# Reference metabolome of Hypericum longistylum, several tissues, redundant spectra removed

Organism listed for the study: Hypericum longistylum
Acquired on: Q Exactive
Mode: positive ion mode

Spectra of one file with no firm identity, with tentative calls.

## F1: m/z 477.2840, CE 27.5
high: [249.1119 [C14H17O4+] 357.2051 [C22H29O4+] 237.1118 [C13H17O4+] 69.0706 [C5H9+] 85.0653 [C5H9O+]]
mid: [109.1014 [C8H13+] 219.1011 [C13H15O3+] 177.0543 [C10H9O3+] 375.2160 [C22H31O5+] 57.0707 [C4H9+] 165.0546 [C9H9O3+] 231.1008 259.1327 [C16H19O3+] 67.0547 [C5H7+]]
low: [81.0704 [C6H9+] 203.0700 [C12H11O3+] 339.1947 233.1170 [C14H17O3+] 203.1067 [C13H15O2+] 391.2116 [C22H31O6+ (loss of C5H10O)] 443.2789 105.0699 [C8H9+] 121.1015 [C9H13+] 107.0860 [C8H11+] 133.1009 [C10H13+] 177.0910 [C11H13O2+] 425.2682 95.0861 [C7H11+] 341.2098 221.1163 91.0547 [C7H7+] 93.0702 [C7H9+] 127.1118 [C8H15O+] 175.0752 [C11H11O2+] 179.0699 [C10H11O3+] 275.1267]
Result: Best ion formula, uncertain: C27H41O7+. (p = 0.80).
Ranked candidates for C27H40O7 [M+H]+: Chipericumin B, CCC(C)C(=O)C1=C2OC(C(C)(C)O)CC2(C)C(=O)C2(CC3C(CCC3(C)O)C(C)(O)C2)C1=O: 0.14; not listed: 0.86

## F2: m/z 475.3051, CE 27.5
high: [475.3073 [C28H43O6+ (precursor)] 81.0705 [C6H9+] 93.0703 [C7H9+] 79.0548 [C6H7+] 67.0550 [C5H7+] 91.0547 [C7H7+]]
mid: [105.0701 [C8H9+] 95.0859 [C7H11+] 107.0859 [C8H11+] 207.1379 [C13H19O2+] 147.1168 [C11H15+] 95.0496 [C6H7O+] 69.0706 [C5H9+] 55.0550 [C4H7+] 149.1324 [C11H17+] 119.0856 [C9H11+] 171.1168 [C13H15+] 83.0498 [C5H7O+]]
low: [129.0699 [C10H9+] 133.1011 [C10H13+] 83.0862 [C6H11+] 97.0652 [C6H9O+] 121.1014 [C9H13+] 81.0341 [C5H5O+] 189.1271 [C13H17O+] 57.0707 [C4H9+] 117.0701 [C9H9+] 161.1325 [C12H17+] 145.1014 [C11H13+] 131.0854 [C10H11+] 135.1167 [C10H15+] 159.1166 [C12H15+] 143.0854 [C11H11+] 109.0650 [C7H9O+] 53.0394 [C4H5+] 123.0806 [C8H11O+]]
Result: Best ion formula, uncertain: C28H43O6+. (p = 0.59)

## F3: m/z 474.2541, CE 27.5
high: [103.0757 [C5H11O2+]]
mid: [59.0499 [C3H7O+]]
low: [175.1329 [C9H19O3+] 87.0446 [C4H7O2+] 163.1329 [C8H19O3+] 312.0947 57.0707 [C4H9+] 101.0964 [C6H13O+] 85.0289 [C4H5O2+] 311.0915 103.0394 [C4H7O3+] 119.0706 [C5H11O3+] 257.0440 55.0550 145.1013 89.0602 474.2592 [C19H40NO12+ (precursor)] 121.0857]
Result: Best ion formula, uncertain: C19H40NO12+. (p = 0.57)

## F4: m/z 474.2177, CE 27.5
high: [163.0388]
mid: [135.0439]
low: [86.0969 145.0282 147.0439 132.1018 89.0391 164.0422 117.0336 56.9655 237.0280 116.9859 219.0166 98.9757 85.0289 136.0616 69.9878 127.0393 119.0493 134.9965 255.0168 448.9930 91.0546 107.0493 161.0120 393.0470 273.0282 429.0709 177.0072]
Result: Low-mass fragments fit 132.1018 C6H14NO2+, 89.0391 C7H5+, 86.0969 C5H12N+.

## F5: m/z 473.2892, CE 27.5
high: [121.1013 [C9H13+] 57.0707 [C4H9+]]
mid: [373.2006 [C22H29O5+] 315.1949 [C20H27O3+] 163.1116 [C11H15O+] 247.1326 [C15H19O3+] 173.0960 [C12H13O+] 69.0706 [C5H9+] 93.0703 [C7H9+] 107.0858 [C8H11+] 185.0807 [C9H13O4+] 135.1167 [C10H15+] 127.0389 [C6H7O3+] 105.0701 [C8H9+] 191.1065 [C12H15O2+] 145.1011 [C11H13+]]
low: [271.1324 [C17H19O3+] 209.1165 [C12H17O3+] 229.1217 [C15H17O2+] 85.0653 [C5H9O+] 303.1584 [C18H23O4+] 355.1897 [C22H27O4+] 83.0134 [C4H3O2+] 119.0859 [C9H11+] 79.0547 [C6H7+] 69.0343 [C4H5O+] 133.1011 [C10H13+] 91.0546 [C7H7+] 289.1429 [C17H21O4+] 233.1532 [C15H21O2+] 215.1425 [C15H19O+] 95.0860 [C7H11+] 271.2051 [C19H27O+] 289.2162 [C19H29O2+] 133.0648 [C9H9O+] 123.0805 [C8H11O+]]
Result: Ion C28H41O6+, likely [M+H]+ of C28H40O6; structure open. (p = 0.82)

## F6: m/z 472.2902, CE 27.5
high: [99.0444 [C5H7O2+] 155.1065 [C9H15O2+] 257.1897 [C18H25O+] 199.1480 [C15H19+]]
mid: [147.1167 [C11H15+] 119.0856 [C9H11+] 95.0859 [C7H11+] 175.1480 [C13H19+] 71.0498 [C4H7O+] 275.2001 [C18H27O2+] 67.0549 [C5H7+] 239.1791 [C18H23+] 97.0651 [C6H9O+] 101.0600 [C5H9O2+] 105.0702 [C8H9+] 133.1011 [C10H13+] 85.0289 [C4H5O2+] 121.1014 [C9H13+] 157.1013 [C12H13+] 93.0703 [C7H9+] 85.0654 [C5H9O+] 145.1011 [C11H13+] 311.0905 107.0858 [C8H11+] 143.0854 [C11H11+] 293.2106 [C18H29O3+] 95.0496 [C6H7O+] 159.1169 [C12H15+] 81.0705 [C6H9+] 193.1582 [C13H21O+]]
low: [189.0910 [C12H13O2+] 83.0497 [C5H7O+] 197.1322 [C15H17+] 171.1173 [C13H15+] 91.0548 [C7H7+] 109.1012 [C8H13+]]
Result: Ion C24H42NO8+, likely [M+NH4]+ of C24H38O8; structure open. (p = 0.85)

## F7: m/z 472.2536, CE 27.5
high: [75.0447 [C3H7O2+]]
low: [233.1173 [C14H17O3+] 85.0652 [C5H9O+] 151.0387 [C8H7O3+] 145.1014 [C11H13+] 69.0706 [C5H9+] 95.0497 [C6H7O+] 67.0548 [C5H7+] 57.0706 [C4H9+] 173.0963 [C12H13O+] 179.0332 [C9H7O4+] 107.0856 [C8H11+] 201.0909 [C13H13O2+] 229.0856 [C14H13O3+] 95.0857 197.0446 55.0549 91.0546 105.0701 79.0546 159.1021 211.0601 71.0499 83.0497 123.0440 69.0341 81.0703 205.1226 121.0654 83.0134 159.0803 123.0803 131.0854 177.0546]
Result: Best ion formula, uncertain: C23H38NO9+. (p = 0.57)

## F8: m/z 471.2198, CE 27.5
high: [471.2195 [C21H36NaO10+ (precursor)]]
low: [309.1669 [C15H26NaO5+] 81.0705 [C6H9+] 70.0781 93.0702 [C7H9+] 107.0858 [C8H11+] 121.1012 [C9H13+] 55.0549 [C4H7+] 69.0704 [C5H9+] 79.0547 [C6H7+] 85.0289 [C4H5O2+] 91.0549 [C7H7+] 95.0861 [C7H11+] 97.0651 [C6H9O+] 105.0702 [C8H9+] 109.1015 [C8H13+] 173.0958 [C12H13O+] 70.0739 83.0496 [C5H7O+] 119.0855 [C9H11+] 125.0960 [C8H13O+] 133.1009 [C10H13+] 135.1170 [C10H15+] 223.1689 [C14H23O2+] 309.2786]
Result: Ion C21H36NaO10+, likely [M+Na]+ of C21H36O10; structure open. (p = 0.87)

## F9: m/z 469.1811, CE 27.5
high: [191.0813 [C10H11N2O2+]]
mid: [307.1284 [C15H19N2O5+] 325.1391 [C15H21N2O6+] 81.0341 [C5H5O+]]
low: [433.1600 [C21H25N2O8+ (loss of 2 H2O)] 451.1718 [C21H27N2O9+ (loss of H2O)] 415.1496 [C21H23N2O7+ (loss of 3 H2O)] 99.0445 [C5H7O2+] 175.0866 [C10H11N2O+] 69.0342 [C4H5O+] 109.0287 [C6H5O2+] 263.0914 [C14H15O5+] 289.1179 [C15H17N2O4+] 349.1388 [C17H21N2O6+] 173.0709 [C10H9N2O+] 331.1285 [C17H19N2O5+] 147.0915 [C9H11N2+] 233.0797 83.0497 [C5H7O+] 71.0499 [C4H7O+] 397.1400 [C21H21N2O6+ (loss of H8O4)] 389.1695 53.0394 245.0809 145.0756 234.0877 254.1458 85.0288 236.1362 127.0389 118.0652 271.1080 69.9741 117.0549 253.1428 103.0393]
Result: Best ion formula, uncertain: C21H29N2O10+. (p = 0.85)

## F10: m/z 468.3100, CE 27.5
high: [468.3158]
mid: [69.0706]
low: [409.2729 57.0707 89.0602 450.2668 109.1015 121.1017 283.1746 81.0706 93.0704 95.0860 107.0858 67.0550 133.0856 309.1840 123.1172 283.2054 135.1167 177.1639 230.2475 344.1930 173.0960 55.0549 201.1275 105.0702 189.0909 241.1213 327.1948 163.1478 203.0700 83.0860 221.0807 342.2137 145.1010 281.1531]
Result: Low-mass fragments fit 163.1478 C12H19+, 145.1010 C11H13+, 135.1167 C10H15+, 123.1172 C9H15+, 121.1017 C9H13+, 109.1015 C8H13+, 107.0858 C8H11+, 105.0702 C8H9+, 95.0860 C7H11+, 93.0704 C7H9+, 89.0602 C4H9O2+, 83.0860 C6H11+, 81.0706 C6H9+, 69.0706 C5H9+, 67.0550 C5H7+, 55.0549 C4H7+. Possible markers: 89.0602 (polyethylene glycol unit).

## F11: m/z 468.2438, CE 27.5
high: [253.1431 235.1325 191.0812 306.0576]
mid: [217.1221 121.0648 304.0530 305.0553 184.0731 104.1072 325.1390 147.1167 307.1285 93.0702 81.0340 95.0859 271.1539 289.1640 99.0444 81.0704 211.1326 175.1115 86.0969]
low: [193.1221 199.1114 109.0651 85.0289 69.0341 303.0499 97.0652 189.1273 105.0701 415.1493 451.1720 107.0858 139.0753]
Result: Low-mass fragments fit 147.1167 C11H15+, 121.0648 C8H9O+, 109.0651 C7H9O+, 107.0858 C8H11+, 105.0701 C8H9+, 104.1072 C5H14NO+, 99.0444 C5H7O2+, 97.0652 C6H9O+, 95.0859 C7H11+, 93.0702 C7H9+, 86.0969 C5H12N+, 85.0289 C4H5O2+, 81.0704 C6H9+, 81.0340 C5H5O+, 69.0341 C4H5O+. Possible markers: 104.1072 (choline).

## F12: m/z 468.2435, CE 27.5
high: [271.1535 [C14H23O5+] 99.0807 [C6H11O+] 259.0962]
mid: [71.0862 [C5H11+] 101.0236 [C4H5O3+] 97.0652 [C6H9O+] 163.0388 [C9H7O3+] 171.1378 [C10H19O2+] 215.0700 [C13H11O3+]]
low: [155.0700 [C8H11O3+] 173.0231 85.0289 [C4H5O2+] 113.0599 [C6H9O2+] 97.0287 [C5H5O2+] 69.0707 [C5H9+] 161.0232 [C9H5O3+] 79.0547 73.0290 73.0655 55.0186 69.0341 277.1068 81.0704 145.0279 145.0495 135.0439 71.0497 127.0388 129.0546]
Result: Best ion formula, uncertain: C20H38NO11+. (p = 0.54)

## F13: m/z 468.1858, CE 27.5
high: [259.0963 [C15H15O4+]]
mid: [215.0699 [C13H11O3+] 189.0908 [C12H13O2+] 163.0389 [C9H7O3+] 161.0595 [C10H9O2+] 97.0651 [C6H9O+]]
low: [95.0495 [C6H7O+] 277.1068 [C15H17O5+] 217.0857 [C13H13O3+] 213.0912 [C14H13O2+] 160.0519 231.1012 [C14H15O3+] 67.0549 [C5H7+] 173.0594 [C11H9O2+] 195.0801 [C14H11O+] 83.0497 [C5H7O+] 79.0548 [C6H7+] 69.0705 [C5H9+] 187.0756 167.0700 71.0135 141.0698 175.0752 111.0443 175.0388 241.0849 215.1058 135.0437 165.0543 85.0288 167.0852 169.0647 189.0547 91.0546 123.0441 157.0493]
Result: Best ion formula, uncertain: C22H30NO10+. (p = 0.83)

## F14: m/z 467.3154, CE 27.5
high: [343.1898 [C21H27O4+]]
mid: [341.2106 [C22H29O3+] 203.0700 [C12H11O3+] 285.1482 [C18H21O3+]]
low: [217.0856 [C13H13O3+] 325.1794 [C21H25O3+] 69.0706 [C5H9+] 229.0856 [C14H13O3+] 177.0544 [C10H9O3+] 221.0805 [C12H13O4+] 175.0752 [C11H11O2+] 411.2525 [C26H35O4+ (loss of C4H8)] 235.0962 [C13H15O4+] 269.1166 [C17H17O3+] 399.2527 [C25H35O4+ (loss of C5H8)] 191.0701 [C11H11O3+] 219.1012 [C13H15O3+] 109.1014 [C8H13+] 123.1170 [C9H15+] 241.0858 [C15H13O3+] 287.1272 [C17H19O4+] 93.0703 [C7H9+] 283.1323 397.2367 209.0802 277.1432 67.0549 121.0648 135.1170 227.1065 81.0704 161.0595 344.1934 205.0855 243.1016 107.0858]
Result: Ion C30H43O4+, likely [M+H]+ of C30H42O4; structure open. (p = 0.78)

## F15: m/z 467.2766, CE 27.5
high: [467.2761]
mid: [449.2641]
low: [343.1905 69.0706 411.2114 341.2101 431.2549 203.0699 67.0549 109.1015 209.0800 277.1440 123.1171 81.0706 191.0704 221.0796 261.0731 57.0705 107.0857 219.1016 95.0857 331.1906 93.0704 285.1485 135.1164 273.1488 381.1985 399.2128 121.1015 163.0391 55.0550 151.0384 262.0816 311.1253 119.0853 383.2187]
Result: Low-mass fragments fit 135.1164 C10H15+, 123.1171 C9H15+, 121.1015 C9H13+, 119.0853 C9H11+, 109.1015 C8H13+, 107.0857 C8H11+, 95.0857 C7H11+, 93.0704 C7H9+, 81.0706 C6H9+, 69.0706 C5H9+, 67.0549 C5H7+, 57.0705 C4H9+, 55.0550 C4H7+. Tentative formulas, best first: C24H39N2O7+ (score 0.25, explains 85%).

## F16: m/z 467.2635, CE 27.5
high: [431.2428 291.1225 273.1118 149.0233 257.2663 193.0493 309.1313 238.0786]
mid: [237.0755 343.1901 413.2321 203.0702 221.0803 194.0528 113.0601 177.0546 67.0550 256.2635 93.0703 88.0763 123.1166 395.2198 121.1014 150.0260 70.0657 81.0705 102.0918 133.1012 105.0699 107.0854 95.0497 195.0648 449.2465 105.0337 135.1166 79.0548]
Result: Precursor loses 2 H2O to 431.2428, 3 H2O to 413.2321. Low-mass fragments fit 135.1166 C10H15+, 133.1012 C10H13+, 123.1166 C9H15+, 121.1014 C9H13+, 113.0601 C6H9O2+, 107.0854 C8H11+, 105.0699 C8H9+, 102.0918 C5H12NO+, 95.0497 C6H7O+, 93.0703 C7H9+, 88.0763 C4H10NO+, 81.0705 C6H9+, 79.0548 C6H7+, 70.0657 C4H8N+. Possible markers: 70.0657 (proline immonium).
